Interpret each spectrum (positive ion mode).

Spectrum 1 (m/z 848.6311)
+++ over 25%: 89.060 [C4H9O2+] / 133.086 [C6H13O3+]
++ 5 to 25%: 177.112 [C8H17O4+] / 85.102 [C6H13+] / 87.045 [C4H7O2+] / 117.091 [C6H13O2+]
+ up to 5%: 97.102 [C7H13+] / 90.063 / 285.278 [C18H37O2+] / 131.070 [C6H11O3+]
Interpretation: C42H90NO15+; most likely C42H86O15 as [M+NH4]+. No structure assigned. Likely class: Organooxygen compounds. Estimated probability 0.78. Eluted at 343 s.
Candidates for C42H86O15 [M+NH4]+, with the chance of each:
0.47 CCCCCCCCCCCCCCOCCOCCOCCOCCOCCOCCOCCOCCOCCOCCOCCOCCOCCOCCO
0.53 other

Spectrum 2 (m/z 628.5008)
+++ over 25%: 89.060 [C4H9O2+] / 133.086 [C6H13O3+]
++ 5 to 25%: 85.102 [C6H13+] / 177.112 [C8H17O4+] / 117.091 [C6H13O2+] / 87.045 [C4H7O2+] / 415.254 [C18H39O10+]
+ up to 5%: 90.063 / 285.278 [C18H37O2+] / 97.102 [C7H13+]
Interpretation: Tentatively CCCCCCCCCCCCCCOCCOCCOCCOCCOCCOCCOCCOCCOCCO or a related isomer (C32H66O10, [M+NH4]+). Likely class: Organooxygen compounds. Estimated probability 0.52. Eluted at 344 s.

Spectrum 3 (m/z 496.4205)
+++ over 25%: 89.060 / 133.086
++ 5 to 25%: 85.102 [C6H13+] / 177.112 / 479.394 [C26H55O7+] / 283.175 [C12H27O7+] / 480.397 / 285.279
+ up to 5%: 90.063 / 97.102 [C7H13+]
Interpretation: Tentatively 3,6,9,12,15,18-Hexaoxadotriacontan-1-ol, CCCCCCCCCCCCCCOCCOCCOCCOCCOCCOCCO or a related isomer (C26H54O7, [M+NH4]+). Likely class: Organooxygen compounds. Estimated probability 0.59. Eluted at 347 s.
Candidates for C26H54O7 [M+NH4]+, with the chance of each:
0.59 3,6,9,12,15,18-Hexaoxadotriacontan-1-ol, CCCCCCCCCCCCCCOCCOCCOCCOCCOCCOCCO
0.41 other

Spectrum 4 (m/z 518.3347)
+++ over 25%: 89.060 [C4H9O2+] / 421.352 [C23H49O6+] / 133.086 [C6H13O3+] / 422.355 / 239.149 [C10H23O6+]
++ 5 to 25%: 85.102 [C6H13+] / 177.112 [C8H17O4+] / 271.263 [C17H35O2+]
+ up to 5%: 151.096 [C6H15O4+] / 90.063
Interpretation: Tentatively CCCCCCCCCCCCCOCCOCCOCCOCCOCCOS(=O)(=O)O or a related isomer (C23H48O9S, [M+NH4]+). Likely class: Organic sulfuric acids and derivatives. Estimated probability 0.69. Eluted at 342 s.
Candidates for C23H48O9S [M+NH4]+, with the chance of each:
0.69 CCCCCCCCCCCCCOCCOCCOCCOCCOCCOS(=O)(=O)O
0.31 other

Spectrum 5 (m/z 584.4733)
+++ over 25%: 89.060 [C4H9O2+] / 133.086 [C6H13O3+]
++ 5 to 25%: 85.102 [C6H13+] / 177.112 [C8H17O4+] / 567.447 [C30H63O9+] / 117.091 [C6H13O2+] / 371.227 [C16H35O9+] / 285.278 [C18H37O2+] / 87.045 [C4H7O2+]
+ up to 5%: 97.102 [C7H13+]
Interpretation: Tentatively CCCCCCCCCCCCCCOCCOCCOCCOCCOCCOCCOCCOCCO or a related isomer (C30H62O9, [M+NH4]+). Likely class: Organooxygen compounds. Estimated probability 0.65. Eluted at 346 s.
Candidates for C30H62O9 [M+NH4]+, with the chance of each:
0.65 CCCCCCCCCCCCCCOCCOCCOCCOCCOCCOCCOCCOCCO
0.35 other

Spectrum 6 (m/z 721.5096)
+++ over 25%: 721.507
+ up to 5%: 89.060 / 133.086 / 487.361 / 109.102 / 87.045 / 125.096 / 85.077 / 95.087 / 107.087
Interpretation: Tentative composition C36H74NaO12+. This ion alone may not settle the call. Eluted at 344 s.

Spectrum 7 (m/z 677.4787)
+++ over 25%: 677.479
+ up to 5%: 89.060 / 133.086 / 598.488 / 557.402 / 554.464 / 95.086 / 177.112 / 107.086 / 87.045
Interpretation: Tentative composition C34H70NaO11+. This ion alone may not settle the call. Eluted at 346 s.

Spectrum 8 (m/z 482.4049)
+++ over 25%: 89.060 / 133.086 / 283.175 [C12H27O7+]
++ 5 to 25%: 177.112 / 85.102 [C6H13+] / 465.378 [C25H53O7+] / 466.382
+ up to 5%: 134.089 / 90.063 / 284.178
Interpretation: C25H56NO7+; most likely C25H52O7 as [M+NH4]+. No structure assigned. Likely class: Organooxygen compounds. Estimated probability 0.86. Eluted at 339 s.
Candidates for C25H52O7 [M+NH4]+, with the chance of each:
0.27 CCCCCCCCCCCCCOCCOCCOCCOCCOCCOCCO
0.08 CCCCCCCCCCCC(C)OCCOCCOCCOCCOCCOCCO (in silico)
0.65 other

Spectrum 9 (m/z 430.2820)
+++ over 25%: 89.060 [C4H9O2+] / 151.097 [C6H15O4+] / 333.300 [C19H41O4+] / 133.086 [C6H13O3+]
++ 5 to 25%: 334.303 / 85.102 [C6H13+] / 225.076 / 95.086 [C7H11+] / 119.086 [C9H11+] / 152.100
Interpretation: Tentatively 2-[2-(2-tridecoxyethoxy)ethoxy]ethyl hydrogen sulfate, CCCCCCCCCCCCCOCCOCCOCCOS(=O)(=O)O or a related isomer (C19H40O7S, [M+NH4]+). Likely class: Organic sulfuric acids and derivatives. Estimated probability 0.70. Eluted at 338 s.
Candidates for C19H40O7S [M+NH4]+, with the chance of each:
0.70 2-[2-(2-tridecoxyethoxy)ethoxy]ethyl hydrogen sulfate, CCCCCCCCCCCCCOCCOCCOCCOS(=O)(=O)O
0.30 other

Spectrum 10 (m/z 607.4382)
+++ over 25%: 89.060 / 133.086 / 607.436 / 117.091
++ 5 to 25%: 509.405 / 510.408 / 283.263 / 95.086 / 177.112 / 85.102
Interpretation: Fragments with one fitting formula: 133.086 C6H13O3+, 117.091 C6H13O2+, 95.086 C7H11+, 89.060 C4H9O2+, 85.102 C6H13+. Often a marker: 133.086 (polyethylene glycol unit), 89.060 (polyethylene glycol unit); isomers are possible. Eluted at 344 s.

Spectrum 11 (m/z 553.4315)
+++ over 25%: 89.060 [C4H9O2+] / 133.086 [C6H13O3+]
++ 5 to 25%: 85.102 [C6H13+] / 177.112 [C8H17O4+] / 255.232 [C16H31O2+] / 327.201 [C14H31O8+] / 87.045 [C4H7O2+] / 117.091 [C6H13O2+] / 509.405 [C27H57O8+]
+ up to 5%: 90.063
Interpretation: C29H61O9+; most likely C29H60O9 as [M+H]+. No structure assigned. Likely class: Organooxygen compounds. Estimated probability 0.88. Eluted at 337 s.
Candidates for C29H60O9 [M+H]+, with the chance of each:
0.28 CCCCCCCCCCCCCOCCOCCOCCOCCOCCOCCOCCOCCO
0.72 other

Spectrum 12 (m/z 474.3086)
+++ over 25%: 89.060 [C4H9O2+] / 377.326 [C21H45O5+] / 195.123 [C8H19O5+] / 133.086 [C6H13O3+] / 378.329
++ 5 to 25%: 85.102 [C6H13+] / 177.112 [C8H17O4+] / 107.071 [C4H11O3+] / 151.096 [C6H15O4+]
+ up to 5%: 90.063
Interpretation: Tentatively CCCCCCCCCCCCCOCCOCCOCCOCCOS(=O)(=O)O or a related isomer (C21H44O8S, [M+NH4]+). Likely class: Organic sulfuric acids and derivatives. Estimated probability 0.62. Eluted at 340 s.
Candidates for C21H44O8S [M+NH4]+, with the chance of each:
0.62 CCCCCCCCCCCCCOCCOCCOCCOCCOS(=O)(=O)O
0.38 other

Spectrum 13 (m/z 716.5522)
+++ over 25%: 89.060 [C4H9O2+] / 133.086 [C6H13O3+]
++ 5 to 25%: 177.112 [C8H17O4+] / 85.102 [C6H13+] / 117.091 [C6H13O2+] / 87.045 [C4H7O2+] / 285.279 [C18H37O2+] / 97.102 [C7H13+]
+ up to 5%: 90.064 / 83.086 [C6H11+]
Interpretation: Tentatively CCCCCCCCCCCCCCOCCOCCOCCOCCOCCOCCOCCOCCOCCOCCOCCO or a related isomer (C36H74O12, [M+NH4]+). Likely class: Organooxygen compounds. Estimated probability 0.69. Eluted at 344 s.
Candidates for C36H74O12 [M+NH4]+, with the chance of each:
0.69 CCCCCCCCCCCCCCOCCOCCOCCOCCOCCOCCOCCOCCOCCOCCOCCO
0.31 other

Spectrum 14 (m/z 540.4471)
+++ over 25%: 89.060 / 133.086
++ 5 to 25%: 177.112 / 85.102 [C6H13+] / 523.420 [C28H59O8+] / 327.201 [C14H31O8+] / 285.279 [C18H37O2+]
+ up to 5%: 117.091 [C6H13O2+] / 90.064 / 524.424
Interpretation: Tentatively CCCCCCCCCCCCCCOCCOCCOCCOCCOCCOCCOCCO or a related isomer (C28H58O8, [M+NH4]+). Likely class: Organooxygen compounds. Estimated probability 0.53. Eluted at 347 s.
Candidates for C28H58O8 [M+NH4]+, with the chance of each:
0.53 CCCCCCCCCCCCCCOCCOCCOCCOCCOCCOCCOCCO
0.47 other

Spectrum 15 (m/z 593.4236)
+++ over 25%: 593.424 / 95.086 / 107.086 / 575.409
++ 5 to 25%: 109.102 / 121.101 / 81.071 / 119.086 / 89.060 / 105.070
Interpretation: Fragments with one fitting formula: 119.086 C9H11+, 109.102 C8H13+, 107.086 C8H11+, 105.070 C8H9+, 95.086 C7H11+, 89.060 C4H9O2+, 81.071 C6H9+. Often a marker: 89.060 (polyethylene glycol unit); isomers are possible. Eluted at 339 s.

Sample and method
Listed for the study as a whole: Homo sapiens, environmental samples
MS platform: Orbitrap (Q-Exactive)
Preparation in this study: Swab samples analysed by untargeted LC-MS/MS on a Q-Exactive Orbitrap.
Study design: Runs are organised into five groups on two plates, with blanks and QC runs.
Material: swab
